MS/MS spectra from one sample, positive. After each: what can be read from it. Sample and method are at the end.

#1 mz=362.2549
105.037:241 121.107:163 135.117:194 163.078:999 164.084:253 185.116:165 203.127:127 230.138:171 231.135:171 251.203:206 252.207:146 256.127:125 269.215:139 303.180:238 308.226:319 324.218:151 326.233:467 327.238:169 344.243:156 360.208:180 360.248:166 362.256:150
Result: Best ion formula, uncertain: C18H36NO6+. This ion alone may not settle the call. RT = 3.9 min

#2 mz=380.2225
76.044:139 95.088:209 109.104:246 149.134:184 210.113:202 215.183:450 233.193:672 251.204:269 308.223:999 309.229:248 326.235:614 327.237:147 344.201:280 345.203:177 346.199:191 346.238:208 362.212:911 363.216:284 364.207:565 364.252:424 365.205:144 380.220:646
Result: Mass differences fit H2O to 362.212, H2S to 346.238, 2 H2O to 344.201. RT = 3.9 min

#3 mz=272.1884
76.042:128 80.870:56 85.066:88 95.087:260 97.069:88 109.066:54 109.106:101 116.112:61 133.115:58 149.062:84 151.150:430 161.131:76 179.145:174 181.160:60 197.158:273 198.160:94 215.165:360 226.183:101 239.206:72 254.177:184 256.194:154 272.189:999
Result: Ion C14H26NO4+, likely [M+H]+ of C14H25NO4; structure open. RT = 3.9 min.
Ranked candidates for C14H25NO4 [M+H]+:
  2-(12-oxododecanoylamino)acetic acid, O=CCCCCCCCCCCC(=O)NCC(=O)O: 18%
  CC(=O)CCCCCCCCCC(=O)NCC(=O)O (in silico): 5%
  not listed: 77%
Peak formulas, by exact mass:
  76.042 = C2H6NO2+
  85.066 = C5H9O+
  95.087 = C7H11+
  109.066 = C7H9O+
  149.062 = C9H9O2+
  151.150 = C11H19+
  179.145 = C12H19O+ loss of C2H7NO3
  181.160 = C12H21O+ loss of C2H5NO3
  215.165 = C12H23O3+ loss of C2H3NO
  226.183 = C13H24NO2+ loss of CH2O2
  254.177 = C14H24NO3+ loss of H2O
  272.189 = precursor

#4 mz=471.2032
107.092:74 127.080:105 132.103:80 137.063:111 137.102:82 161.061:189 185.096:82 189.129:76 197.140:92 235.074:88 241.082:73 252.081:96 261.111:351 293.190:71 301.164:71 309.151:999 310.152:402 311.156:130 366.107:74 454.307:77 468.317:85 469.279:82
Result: Ion C24H32NaO8+, likely [M+Na]+ of C24H32O8; structure open. This scan alone may not settle the call. RT = 4.0 min.
Peak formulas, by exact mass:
  161.061 = C10H9O2+
  189.129 = C13H17O+
  235.074 = C14H12NaO2+
  261.111 = C13H18NaO4+

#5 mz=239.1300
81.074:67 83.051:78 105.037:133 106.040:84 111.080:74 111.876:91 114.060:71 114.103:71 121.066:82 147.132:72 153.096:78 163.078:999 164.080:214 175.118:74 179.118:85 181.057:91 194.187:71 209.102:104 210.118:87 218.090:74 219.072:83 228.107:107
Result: Best ion formula, uncertain: C13H19O4+. RT = 4.0 min.
Peak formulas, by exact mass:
  83.051 = C5H7O+
  111.080 = C7H11O+
  121.066 = C8H9O+
  163.078 = C10H11O2+ loss of C3H8O2

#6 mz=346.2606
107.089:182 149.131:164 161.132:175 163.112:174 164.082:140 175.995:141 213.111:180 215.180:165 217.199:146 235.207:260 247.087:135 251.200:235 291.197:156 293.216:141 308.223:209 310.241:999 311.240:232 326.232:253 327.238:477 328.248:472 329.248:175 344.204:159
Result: Best ion formula, uncertain: C18H36NO5+. RT = 4.0 min

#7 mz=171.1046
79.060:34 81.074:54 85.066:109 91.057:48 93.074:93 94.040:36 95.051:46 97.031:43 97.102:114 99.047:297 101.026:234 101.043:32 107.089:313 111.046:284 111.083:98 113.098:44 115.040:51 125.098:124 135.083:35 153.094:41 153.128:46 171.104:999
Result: Ion C9H15O3+, likely [M+H]+ of C9H14O3; structure open. RT = 4.0 min.
Peak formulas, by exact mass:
  85.066 = C5H9O+ loss of C4H6O2
  91.057 = C7H7+ loss of C2H8O3
  95.051 = C6H7O+ loss of C3H8O2
  97.102 = C7H13+ loss of C2H2O3
  101.026 = C4H5O3+ loss of C5H10
  111.046 = C6H7O2+ loss of C3H8O
  113.098 = C7H13O+ loss of C2H2O2
  115.040 = C5H7O3+ loss of C4H8
  125.098 = C8H13O+ loss of CH2O2
  135.083 = C9H11O+ loss of 2 H2O
  153.094 = C9H13O2+ loss of H2O
  171.104 = precursor

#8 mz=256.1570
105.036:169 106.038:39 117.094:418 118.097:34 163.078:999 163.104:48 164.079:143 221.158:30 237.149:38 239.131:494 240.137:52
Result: Ion C13H22NO4+, likely [M+NH4]+ of C13H18O4; structure open. This scan alone may not settle the call. RT = 4.1 min.
Peak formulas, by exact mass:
  105.036 = C7H5O+
  163.078 = C10H11O2+ loss of C3H11NO2
  239.131 = C13H19O4+ loss of NH3

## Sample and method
Organism: Homo sapiens
MS platform: maXis
Study design: Skin and body-site metabolomes of human volunteers (surfers) sampled at several body sites. Each volunteer was swabbed at up to nine body sites, allowing comparison of metabolite profiles between body sites.
Preparation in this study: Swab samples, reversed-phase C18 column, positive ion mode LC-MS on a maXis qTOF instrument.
Sample: method: C18 column, positive mode, maXis; material: swab, ear
Title: Surferbiome Morocco
